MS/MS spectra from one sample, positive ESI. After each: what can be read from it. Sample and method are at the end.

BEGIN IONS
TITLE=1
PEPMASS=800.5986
441.370 100 C30H49O2+
203.179 71 C15H23+
407.365 61 C30H47+
325.288 55 C24H37+
217.193 32
109.101 29 C8H13+
135.116 28
191.179 25 C14H23+
187.148 24 C14H19+
175.148 24 C13H19+
END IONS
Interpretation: C48H82NO8+; most likely C48H78O8 as [M+NH4]+. No structure assigned. Estimated probability 0.73. Observed at 16.3 min.

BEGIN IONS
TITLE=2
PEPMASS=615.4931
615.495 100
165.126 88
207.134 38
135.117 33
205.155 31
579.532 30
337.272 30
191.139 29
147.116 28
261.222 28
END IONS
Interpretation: Ion formula probably C39H67O5+. Observed at 16.3 min.

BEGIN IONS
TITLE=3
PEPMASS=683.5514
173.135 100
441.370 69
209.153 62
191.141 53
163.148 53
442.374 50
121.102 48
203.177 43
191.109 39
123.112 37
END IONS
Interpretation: Low-mass fragments fit 163.148 C12H19+. Observed at 16.8 min.

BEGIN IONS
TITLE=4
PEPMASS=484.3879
413.377 100
395.367 53
431.341 37 C29H48Cl+
414.383 20
449.350 17
301.252 16
396.371 11
319.220 11
283.241 7
139.148 7 C10H19+
END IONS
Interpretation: Ion formula probably C29H55ClNO2+. Estimated probability 0.89. Observed at 16.8 min.

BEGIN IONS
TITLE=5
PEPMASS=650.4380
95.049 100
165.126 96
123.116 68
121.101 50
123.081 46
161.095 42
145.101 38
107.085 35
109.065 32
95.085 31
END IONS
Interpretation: Low-mass fragments fit 123.116 C9H15+, 123.081 C8H11O+, 109.065 C7H9O+, 107.085 C8H11+, 95.085 C7H11+, 95.049 C6H7O+. Candidate ion formulas, none certain: C40H60NO6+, score 0.23; C33H65NO9P+, score 0.09. Observed at 16.6 min.

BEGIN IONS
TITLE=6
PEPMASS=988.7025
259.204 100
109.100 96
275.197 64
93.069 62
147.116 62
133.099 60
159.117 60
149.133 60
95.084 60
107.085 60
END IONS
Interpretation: Low-mass fragments fit 149.133 C11H17+, 107.085 C8H11+, 93.069 C7H9+. Observed at 16.3 min.

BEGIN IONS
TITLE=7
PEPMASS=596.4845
293.246 100 C19H33O2+
95.085 30 C7H11+
261.217 29
137.133 19 C10H17+
109.100 19 C8H13+
243.211 18 C18H27+
81.070 16 C6H9+
217.195 16 C16H25+
123.117 14 C9H15+
235.204 13 C16H27O+
END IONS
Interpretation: Ion formula probably C35H66NO6+. Estimated probability 0.65. Observed at 16.3 min.

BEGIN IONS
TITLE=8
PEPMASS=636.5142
275.200 100 C18H27O2+
233.153 25 C15H21O2+
119.085 19 C9H11+
131.085 18 C10H11+
133.101 17
159.117 17
93.069 16 C7H9+
91.053 16 C7H7+
105.070 16 C8H9+
145.101 14
END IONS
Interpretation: Ion formula probably C38H70NO6+. Estimated probability 0.56. Observed at 16.8 min.

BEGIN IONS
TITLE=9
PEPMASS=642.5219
313.271 100 C19H37O3+
507.401 76
335.257 52 C21H35O3+
261.221 45 C18H29O+
573.485 32
167.107 21 C10H15O2+
351.252 18 C21H35O4+
277.214 17 C18H29O2+
591.494 16
95.085 13 C7H11+
END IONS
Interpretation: Ion formula probably C37H72NO7+. A better scan would help confirm this. Estimated probability 0.56. Observed at 16.8 min.

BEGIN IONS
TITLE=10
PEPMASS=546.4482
275.199 100 C18H27O2+
161.132 61
239.179 44 C18H23+
133.100 33
147.117 26
257.188 24 C18H25O+
121.101 21
119.085 21 C9H11+
173.132 18 C13H17+
159.119 17
END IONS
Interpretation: C34H60NO4+; most likely C34H56O4 as [M+NH4]+. No structure assigned. Estimated probability 0.84. Observed at 16.7 min.

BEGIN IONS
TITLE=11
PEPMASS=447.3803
429.371 100 C29H49O2+
149.022 26
430.373 24
165.091 22 C10H13O2+
85.102 15
141.162 6
167.033 6
307.186 6
429.425 5
163.112 5 C11H15O+
END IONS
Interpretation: [M+H]+ of C29H50O3; a weak lead is Tocopherylquinone, CC1=C(C)C(=O)C(CCC(C)(O)CCCC(C)CCCC(C)CCCC(C)C)=C(C)C1=O or something close to it. Class: Prenol lipids. Estimated probability 0.56. Observed at 16.5 min.
Chance of each structure for C29H50O3 [M+H]+: Tocopherylquinone, CC1=C(C)C(=O)C(CCC(C)(O)CCCC(C)CCCC(C)CCCC(C)C)=C(C)C1=O: 0.56; Cc1c(O)c(C)c2c(c1CO)OC(C)(CCCC(C)CCCC(C)CCCC(C)C)CC2: 0.08; Cc1c(C)c2c(c(C)c1O)CCC(C)(CCCC(C)CCCC(C)CCCC(C)(C)O)O2: 0.07; 13-hydroxy-alpha-tocopherol, Cc1c(C)c2c(c(C)c1O)CCC(C)(CCCC(C)CCCC(C)CCCC(C)CO)O2: 0.03; not listed: 0.26

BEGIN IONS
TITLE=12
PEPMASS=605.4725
313.271 100 C19H37O3+
275.201 79 C18H27O2+
349.235 61 C21H33O4+
587.465 57 C37H63O5+
605.478 26 C37H65O6+ (precursor)
257.186 26
147.114 15
119.086 14 C9H11+
239.178 14 C18H23+
133.098 12
END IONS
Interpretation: Ion formula probably C37H65O6+. Observed at 16.4 min.

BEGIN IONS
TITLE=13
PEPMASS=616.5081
313.271 100 C19H37O3+
309.241 66 C19H33O3+
467.370 64
547.469 57
235.206 21 C16H27O+
109.101 18 C8H13+
165.127 15 C11H17O+
468.371 14
217.195 14 C16H25+
314.276 14
END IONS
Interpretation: Ion formula probably C35H70NO7+. Observed at 16.6 min.

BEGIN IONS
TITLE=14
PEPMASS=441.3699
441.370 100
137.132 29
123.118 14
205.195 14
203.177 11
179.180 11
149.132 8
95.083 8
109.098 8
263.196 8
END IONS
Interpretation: Ion formula C30H49O2+; adduct and structure open. A better scan would help confirm this. Observed at 16.4 min.

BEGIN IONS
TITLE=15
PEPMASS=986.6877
259.207 100
275.199 95 C18H27O2+
121.100 92
133.099 90
93.069 89 C7H9+
119.084 79 C9H11+
95.085 73 C7H11+
145.100 68
159.117 67
147.117 66
END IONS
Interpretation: C57H96NO12+; most likely C57H92O12 as [M+NH4]+. No structure assigned. Estimated probability 0.82. Observed at 16.6 min.
Chance of each structure for C57H92O12 [M+NH4]+: CCC=CCC=CCC=CCC=CCCCCC(=O)OCC(COC1OC(C(=O)O)C(O)C(O)C1OC(=O)CCCCCCCCCCC)OC(=O)CCCCCCCC=CCC=CCC=CCC: 0.15; not listed: 0.85

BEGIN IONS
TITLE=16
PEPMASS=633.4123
165.127 100 C11H17O+
633.411 34 C40H57O6+ (precursor)
181.122 16 C11H17O2+
209.153 14 C13H21O2+
107.085 12 C8H11+
615.399 11 C40H55O5+
95.050 11 C6H7O+
191.143 11 C13H19O+
193.158 10 C13H21O+
119.085 10 C9H11+
END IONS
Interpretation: Ion formula probably C40H57O6+. Estimated probability 0.82. Observed at 16.3 min.

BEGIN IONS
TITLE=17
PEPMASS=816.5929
489.357 100 C30H49O5+
275.200 42 C18H27O2+
503.334 39 C30H47O6+
816.595 33 C48H82NO9+ (precursor)
259.204 30 C18H27O+
109.101 30 C8H13+
609.450 26 C39H61O5+
765.570 25 C44H79NO9+•
121.101 25
487.342 21 C30H47O5+
END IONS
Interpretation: Ion formula probably C48H82NO9+. Estimated probability 0.72. Observed at 16.7 min.

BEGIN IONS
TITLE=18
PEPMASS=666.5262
339.288 100 C21H39O3+
533.416 49 C33H57O5+
259.205 46 C18H27O+
333.242 44 C21H33O3+
615.497 42
275.199 30 C18H27O2+
493.386 24 C30H53O5+
349.235 22 C21H33O4+
265.254 17
121.101 14
END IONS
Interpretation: Ion formula probably C39H72NO7+. Observed at 16.4 min.

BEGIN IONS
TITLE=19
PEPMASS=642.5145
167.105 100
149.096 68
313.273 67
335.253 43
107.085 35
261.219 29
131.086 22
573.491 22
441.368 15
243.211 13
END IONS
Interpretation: Low-mass fragments fit 107.085 C8H11+. Observed at 16.7 min.

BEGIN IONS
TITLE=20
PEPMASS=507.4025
507.403 100 C31H55O5+ (precursor)
179.106 21 C11H15O2+
207.102 11 C12H15O3+
489.390 10 C31H53O4+
471.380 9 C31H51O3+
490.396 7
472.384 6
180.115 5 C11H16O2+•
149.131 5 C11H17+
239.236 4 C16H31O+
END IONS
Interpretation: Ion formula probably C31H55O5+. Estimated probability 0.78. Observed at 16.8 min.

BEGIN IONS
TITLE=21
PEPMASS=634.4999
273.184 100 C18H25O2+
159.117 52
165.127 25 C11H17O+
145.101 24
119.085 22 C9H11+
117.070 21 C9H9+
131.086 19 C10H11+
135.080 15 C9H11O+
157.101 15 C12H13+
171.117 14 C13H15+
END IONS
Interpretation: C38H68NO6+; most likely C38H64O6 as [M+NH4]+. No structure assigned. Estimated probability 0.83. Observed at 16.5 min.

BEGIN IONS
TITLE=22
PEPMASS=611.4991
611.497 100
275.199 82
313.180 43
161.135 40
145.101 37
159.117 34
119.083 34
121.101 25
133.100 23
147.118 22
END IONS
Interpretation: No annotation. Observed at 16.7 min.

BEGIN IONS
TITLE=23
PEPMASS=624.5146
313.272 100 C19H37O3+
259.205 90 C18H27O+
333.241 67 C21H33O3+
589.478 63 C37H65O5+
571.472 21 C37H63O4+
241.193 20 C18H25+
147.116 18
590.481 15
161.131 13
159.116 12
END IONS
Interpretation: Ion formula probably C37H70NO6+. Observed at 16.4 min.

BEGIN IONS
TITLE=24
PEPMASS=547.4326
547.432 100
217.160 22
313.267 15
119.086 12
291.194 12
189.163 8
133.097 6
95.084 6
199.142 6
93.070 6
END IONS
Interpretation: Ion formula probably C34H59O5+. Observed at 16.3 min.

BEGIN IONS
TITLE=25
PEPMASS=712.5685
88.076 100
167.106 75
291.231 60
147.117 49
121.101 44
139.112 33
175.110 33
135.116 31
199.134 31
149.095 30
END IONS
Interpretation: Candidate ion formulas, none certain: C41H78NO8+, score 0.70. If right, neutral C41H77NO8, [M+H]+. If C41H78NO8+: assigned ions: 291.231 C19H31O2+, 175.110 C12H15O+, 167.106 C10H15O2+, 149.095 C10H13O+, 139.112 C9H15O+, 88.076 C4H10NO+. Observed at 16.9 min.

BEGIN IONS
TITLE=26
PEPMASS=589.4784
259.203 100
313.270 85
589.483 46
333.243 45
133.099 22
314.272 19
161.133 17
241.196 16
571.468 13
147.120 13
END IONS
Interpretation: Ion formula C37H65O5+; adduct and structure open. A better scan would help confirm this. Observed at 16.3 min.

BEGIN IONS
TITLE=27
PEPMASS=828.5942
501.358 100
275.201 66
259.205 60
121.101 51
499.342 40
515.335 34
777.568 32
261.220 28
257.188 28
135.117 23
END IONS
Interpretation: Unassigned. Observed at 16.7 min.

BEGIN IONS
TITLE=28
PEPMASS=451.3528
451.356 100 C31H47O2+ (precursor)
187.075 27 C12H11O2+
185.095 6 C13H13O+
241.119 4
433.347 3 C31H45O+
225.127 3 C16H17O+
227.108 3
197.094 3
223.110 3 C16H15O+
255.131 3
END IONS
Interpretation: [M+H]+ of C31H46O2; a weak lead is Phylloquinone, CC(=CCC1=C(C)C(=O)c2ccccc2C1=O)CCCC(C)CCCC(C)CCCC(C)C or something close to it. Class: Prenol lipids. Estimated probability 0.59. Observed at 16.6 min.
Chance of each structure: Phylloquinone, CC(=CCC1=C(C)C(=O)c2ccccc2C1=O)CCCC(C)CCCC(C)CCCC(C)C as [M+H]+: 0.24; Cc1c2c(c3ccccc3c1O)OC(C)(CCCC(C)CCCC(C)CCCC(C)C)C=C2 as [M+H]+: 0.12; 2-Hydroxy-vitamin K, CC(=CCC1C(=O)c2ccccc2C(=O)C1(C)O)CCCC(C)CCCC(C)CCCC(C)C as [M+H-H2O]+: 0.04; 3-hydroxy-2-methyl-3-phytyl-2,3-dihydro-1,4-naphthoquinone, CC(=CCC1(O)C(=O)c2ccccc2C(=O)C1C)CCCC(C)CCCC(C)CCCC(C)C as [M+H-H2O]+: 0.03; not listed: 0.57

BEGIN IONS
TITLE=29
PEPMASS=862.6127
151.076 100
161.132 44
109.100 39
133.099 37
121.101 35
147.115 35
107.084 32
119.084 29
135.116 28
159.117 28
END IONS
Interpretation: Low-mass fragments fit 151.076 C9H11O2+. Observed at 16.6 min.

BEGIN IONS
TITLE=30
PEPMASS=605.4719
275.200 100 C18H27O2+
587.464 93 C37H63O5+
313.270 64
219.175 60 C15H23O+
349.234 34 C21H33O4+
588.466 18
109.064 14 C7H9O+
145.101 13
133.100 13
119.086 11 C9H11+
END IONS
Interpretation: Ion formula probably C37H65O6+. Observed at 16.8 min.

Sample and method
Source given for the study: eudicotyledons
Instrument: Maxis II q-TOF
Study design: Untargeted LC-MS/MS profiling of various Euphorbia species and plant parts (stems, trunks, pools) with QC and solvent blank runs. The design compares species, with no intervention.
Preparation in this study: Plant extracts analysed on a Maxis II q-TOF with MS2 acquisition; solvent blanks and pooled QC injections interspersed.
Project: Various plant parts
